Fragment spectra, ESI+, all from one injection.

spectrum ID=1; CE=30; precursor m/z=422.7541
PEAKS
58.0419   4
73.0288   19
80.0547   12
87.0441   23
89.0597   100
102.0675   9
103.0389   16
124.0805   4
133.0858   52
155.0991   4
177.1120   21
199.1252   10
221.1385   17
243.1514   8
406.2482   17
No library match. No formula scored well. Small ions: 103.0389 C4H7O3+, 89.0597 C4H9O2+, 87.0441 C4H7O2+, 73.0288 C3H5O2+. The spectrum may be mixed. Eluted at 8.2 min.

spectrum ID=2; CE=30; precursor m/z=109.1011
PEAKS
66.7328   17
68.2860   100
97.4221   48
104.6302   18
Ion formula C8H13+; adduct and structure open. May be an in-source fragment. Much of the strong signal is not assigned to this ion. Eluted at 8.2 min.

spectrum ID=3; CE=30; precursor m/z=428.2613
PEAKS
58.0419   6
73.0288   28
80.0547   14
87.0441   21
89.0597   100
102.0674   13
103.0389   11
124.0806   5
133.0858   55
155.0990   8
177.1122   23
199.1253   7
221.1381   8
Reads as multiply charged ion. Another ion of the same compound would help confirm this. Confidence 0.90. Eluted at 8.2 min.

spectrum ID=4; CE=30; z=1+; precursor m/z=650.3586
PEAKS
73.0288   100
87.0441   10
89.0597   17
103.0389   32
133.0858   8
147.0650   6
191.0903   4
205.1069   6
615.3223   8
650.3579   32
Ion C27H56NO16+, likely [M+NH4]+ of C27H52O16; structure open. Class: Carboxylic acids and derivatives. Confidence 0.89. Eluted at 8.2 min.
Possible structures for C27H52O16 [M+NH4]+ (probability): COC(=O)COCCOCCOCCOCCOCCOCCOCCOCCOCCOCCOCCOCC(=O)O 15%; O=COCCOCCOCCOCCOCCOCCOCCOCCOCCOCCOCCOCCOCC(=O)O (in silico) 12%; something else 73%
Assigned peaks: m/z 650.3579 precursor; m/z 615.3223 C27H51O15+ (loss of H2O + NH3); m/z 205.1069 C9H17O5+; m/z 191.0903 C8H15O5+; m/z 147.0650 C6H11O4+; m/z 103.0389 C4H7O3+; m/z 89.0597 C4H9O2+; m/z 87.0441 C4H7O2+; m/z 73.0288 C3H5O2+

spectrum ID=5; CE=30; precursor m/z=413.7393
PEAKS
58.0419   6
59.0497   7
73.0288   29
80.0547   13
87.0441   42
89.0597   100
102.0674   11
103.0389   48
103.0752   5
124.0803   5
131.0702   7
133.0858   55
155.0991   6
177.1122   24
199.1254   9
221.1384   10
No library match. No formula scored well. Small ions: 131.0702 C6H11O3+, 103.0389 C4H7O3+, 89.0597 C4H9O2+, 87.0441 C4H7O2+, 73.0288 C3H5O2+, 59.0497 C3H7O+. The spectrum may be mixed. Eluted at 8.2 min.

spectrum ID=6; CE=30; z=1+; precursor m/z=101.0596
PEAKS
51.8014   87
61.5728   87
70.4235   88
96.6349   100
Tentative composition C5H9O2+. This scan alone may not settle the call. Much of the strong signal is not assigned to this ion. Eluted at 8.2 min.

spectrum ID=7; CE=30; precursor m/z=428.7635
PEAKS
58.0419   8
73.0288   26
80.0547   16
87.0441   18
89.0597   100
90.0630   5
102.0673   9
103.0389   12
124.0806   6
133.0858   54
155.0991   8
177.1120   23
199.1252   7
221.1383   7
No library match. No formula scored well. Small ions: 103.0389 C4H7O3+, 89.0597 C4H9O2+, 87.0441 C4H7O2+, 73.0288 C3H5O2+. The spectrum may be mixed. Eluted at 8.2 min.

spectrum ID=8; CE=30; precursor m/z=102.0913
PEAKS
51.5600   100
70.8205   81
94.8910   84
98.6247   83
Tentative composition C5H12NO+. Another ion of the same compound would help confirm this. Much of the strong signal is not assigned to this ion. Eluted at 8.2 min.

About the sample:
Acquired on: Thermo Scientific Q Exactive Plus
